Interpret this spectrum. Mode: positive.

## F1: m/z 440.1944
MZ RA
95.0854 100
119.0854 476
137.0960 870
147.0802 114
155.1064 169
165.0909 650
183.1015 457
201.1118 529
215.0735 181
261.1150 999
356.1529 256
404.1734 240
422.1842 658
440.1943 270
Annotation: Tentative formulas, best first: C18H34NO9S+ (score 0.58, explains 93%). If C18H34NO9S+: peaks explained: 422.1842 C18H32NO8S+, 404.1734 C18H30NO7S+, 356.1529 C17H26NO5S+, 261.1150 C12H21O4S+, 215.0735 C10H15O3S+, 201.1118 C10H17O4+, 183.1015 C10H15O3+, 165.0909 C10H13O2+, 155.1064 C9H15O2+, 147.0802 C10H11O+, 137.0960 C9H13O+, 119.0854 C9H11+, 95.0854 C7H11+. Mass differences fit H2O to 422.1842, 2 H2O to 404.1734. Retention 162 s.

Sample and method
Species: Homo sapiens
Instrument: Q Exactive
Preparation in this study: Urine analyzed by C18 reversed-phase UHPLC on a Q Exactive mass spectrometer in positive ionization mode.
Material: urine
Clinical group: type 1 diabetes
Method: C18 RP-UHPLC positive mode, Q Exactive
Data set: SEED Grants - - Urine
